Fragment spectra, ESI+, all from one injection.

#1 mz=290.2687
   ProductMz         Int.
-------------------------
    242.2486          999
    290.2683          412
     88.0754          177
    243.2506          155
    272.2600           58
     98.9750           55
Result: Ion C16H36NO3+, likely [M+H]+ of C16H35NO3; structure open. Likely class: Organonitrogen compounds. Observed at 5.8 min.
Ranked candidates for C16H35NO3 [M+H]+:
- N,N-bis(2-hydroxyethyl)dodecan-1-amine oxide, CCCCCCCCCCCC[N+]([O-])(CCO)CCO (0.46)
- something else (0.54)
Assigned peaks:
- 290.2683: C16H36NO3+ precursor
- 242.2486: C15H32NO+ (CH4O2 lost)
- 88.0754: C4H10NO+

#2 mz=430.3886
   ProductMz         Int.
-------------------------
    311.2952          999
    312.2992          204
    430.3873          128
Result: Best ion formula, uncertain: C25H52NO4+. Observed at 8.0 min.
Ranked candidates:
- bis(2-hydroxyethyl)-methyl-(2-octadecanoyloxyethyl)azanium, CCCCCCCCCCCCCCCCCC(=O)OCC[N+](C)(CCO)CCO as [M]+ (0.23)
- 2-(2-prop-2-enoxyethoxy)ethyl octadecanoate, C=CCOCCOCCOC(=O)CCCCCCCCCCCCCCCCC as [M+NH4]+ (0.07)
- something else (0.70)
Assigned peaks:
- 430.3873: C25H52NO4+ precursor
- 311.2952: C20H39O2+

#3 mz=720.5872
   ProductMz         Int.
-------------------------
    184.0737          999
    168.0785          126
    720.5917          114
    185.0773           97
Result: Ion C40H83NO7P+, likely [M+H]+ of C40H82NO7P; structure open. Likely class: Glycerophospholipids. Observed at 7.8 min.
Assigned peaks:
- 720.5917: C40H83NO7P+ precursor
- 168.0785: C5H15NO3P+

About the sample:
Mass spectrometer: maXis
Method: C18 UHPLC, positive mode, maXis Impact
Run type: blank
Dataset: GFOP - Food - plate25 complex mixed
Tags: GFOP, Food, complex
